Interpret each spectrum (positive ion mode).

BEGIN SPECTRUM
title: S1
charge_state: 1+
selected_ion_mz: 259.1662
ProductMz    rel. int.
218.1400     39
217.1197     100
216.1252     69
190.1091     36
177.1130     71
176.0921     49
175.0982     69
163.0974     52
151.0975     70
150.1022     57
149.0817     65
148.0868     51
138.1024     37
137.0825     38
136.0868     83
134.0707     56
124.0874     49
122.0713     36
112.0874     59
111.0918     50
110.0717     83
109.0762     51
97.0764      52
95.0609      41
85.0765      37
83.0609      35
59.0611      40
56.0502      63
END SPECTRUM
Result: Mass differences fit C3H6 to 217.1197. Low-mass fragments fit 136.0868 C7H10N3+, 110.0717 C5H8N3+, 56.0502 C3H6N+. Possible markers: 110.0717 (histidine immonium). Tentative formulas, best first: C13H19N6+ (score 0.27, explains 91%). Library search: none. Elutes at 10.4 min.

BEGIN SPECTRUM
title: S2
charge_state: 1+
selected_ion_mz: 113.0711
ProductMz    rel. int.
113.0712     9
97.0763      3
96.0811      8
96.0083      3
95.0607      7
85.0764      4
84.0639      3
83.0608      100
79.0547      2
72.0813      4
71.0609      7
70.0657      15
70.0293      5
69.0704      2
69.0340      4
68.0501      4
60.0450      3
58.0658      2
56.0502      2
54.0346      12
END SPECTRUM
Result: Mass differences fit CH2O to 83.0608, HNCO to 70.0657. Ion C5H9N2O+, likely [M+H]+ of C5H8N2O; structure open. Confidence 0.77. Elutes at 10.4 min.

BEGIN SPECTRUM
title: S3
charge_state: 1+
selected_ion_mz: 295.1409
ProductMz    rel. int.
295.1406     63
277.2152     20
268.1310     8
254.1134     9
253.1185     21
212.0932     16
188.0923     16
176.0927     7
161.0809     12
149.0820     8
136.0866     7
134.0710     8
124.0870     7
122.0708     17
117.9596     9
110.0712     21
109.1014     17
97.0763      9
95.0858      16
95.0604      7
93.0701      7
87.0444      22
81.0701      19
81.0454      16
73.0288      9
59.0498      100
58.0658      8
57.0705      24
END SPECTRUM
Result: Low-mass fragments fit 87.0444 C4H7O2+, 59.0498 C3H7O+, 57.0705 C4H9+. No confident formula. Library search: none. Elutes at 10.4 min.

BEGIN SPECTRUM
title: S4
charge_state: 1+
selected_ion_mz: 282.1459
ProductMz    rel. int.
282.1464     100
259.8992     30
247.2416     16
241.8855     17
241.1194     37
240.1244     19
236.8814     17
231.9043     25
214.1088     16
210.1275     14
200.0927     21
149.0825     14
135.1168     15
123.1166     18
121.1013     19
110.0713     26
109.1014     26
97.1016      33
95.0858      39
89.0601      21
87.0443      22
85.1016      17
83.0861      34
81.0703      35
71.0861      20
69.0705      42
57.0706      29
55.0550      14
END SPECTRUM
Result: Low-mass fragments fit 95.0858 C7H11+, 81.0703 C6H9+, 69.0705 C5H9+. Tentative formulas, best first: C11H25NO5P+ (score 0.22, explains 72%). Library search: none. Elutes at 10.5 min.

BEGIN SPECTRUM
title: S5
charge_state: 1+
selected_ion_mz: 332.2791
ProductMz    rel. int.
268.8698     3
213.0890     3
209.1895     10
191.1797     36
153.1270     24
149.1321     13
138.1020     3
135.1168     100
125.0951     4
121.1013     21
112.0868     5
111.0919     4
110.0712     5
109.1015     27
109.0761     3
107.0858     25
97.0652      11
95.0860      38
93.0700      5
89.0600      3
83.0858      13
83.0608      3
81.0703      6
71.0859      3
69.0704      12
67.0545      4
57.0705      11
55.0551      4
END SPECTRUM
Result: Ion C18H38NO4+, likely [M+NH4]+ of C18H34O4; structure open. Confidence 0.88. Elutes at 10.5 min.
Possible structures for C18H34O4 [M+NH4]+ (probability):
  CC(C)CC(C)(C#CC(C)(CC(C)C)OCCO)OCCO (18%)
  none of these (82%)

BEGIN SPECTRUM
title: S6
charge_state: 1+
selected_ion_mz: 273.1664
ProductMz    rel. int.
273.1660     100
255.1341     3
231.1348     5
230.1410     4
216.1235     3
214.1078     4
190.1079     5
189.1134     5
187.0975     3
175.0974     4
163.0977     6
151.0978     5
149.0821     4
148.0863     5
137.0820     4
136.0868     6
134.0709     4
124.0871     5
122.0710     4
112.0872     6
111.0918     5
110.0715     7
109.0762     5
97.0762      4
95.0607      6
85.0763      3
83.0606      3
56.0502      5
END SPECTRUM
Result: Low-mass fragments fit 136.0868 C7H10N3+, 112.0872 C5H10N3+, 110.0715 C5H8N3+. Possible markers: 110.0715 (histidine immonium). No confident formula. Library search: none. Elutes at 10.5 min.

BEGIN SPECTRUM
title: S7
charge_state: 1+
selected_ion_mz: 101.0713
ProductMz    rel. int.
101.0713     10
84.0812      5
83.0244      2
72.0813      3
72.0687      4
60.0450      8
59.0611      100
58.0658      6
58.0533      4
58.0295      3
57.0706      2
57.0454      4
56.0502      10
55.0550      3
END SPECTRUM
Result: Mass differences fit C2H2O to 59.0611, CH3NO to 56.0502. Ion C4H9N2O+, likely [M+H]+ of C4H8N2O; structure open. Confidence 0.81. Elutes at 10.5 min.

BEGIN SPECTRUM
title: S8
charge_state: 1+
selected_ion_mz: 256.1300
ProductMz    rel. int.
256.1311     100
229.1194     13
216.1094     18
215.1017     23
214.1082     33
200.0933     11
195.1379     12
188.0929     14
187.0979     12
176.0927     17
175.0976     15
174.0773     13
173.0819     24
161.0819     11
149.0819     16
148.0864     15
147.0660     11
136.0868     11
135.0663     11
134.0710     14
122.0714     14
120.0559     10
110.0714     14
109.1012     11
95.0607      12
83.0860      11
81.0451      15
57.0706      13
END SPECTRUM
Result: Mass differences fit HCN to 229.1194, C6H10O4 to 110.0714. Low-mass fragments fit 122.0714 C6H8N3+, 110.0714 C5H8N3+, 81.0451 C4H5N2+. Possible markers: 110.0714 (histidine immonium). No confident formula. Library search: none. Elutes at 10.5 min.

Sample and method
Instrument: Q Exactive
This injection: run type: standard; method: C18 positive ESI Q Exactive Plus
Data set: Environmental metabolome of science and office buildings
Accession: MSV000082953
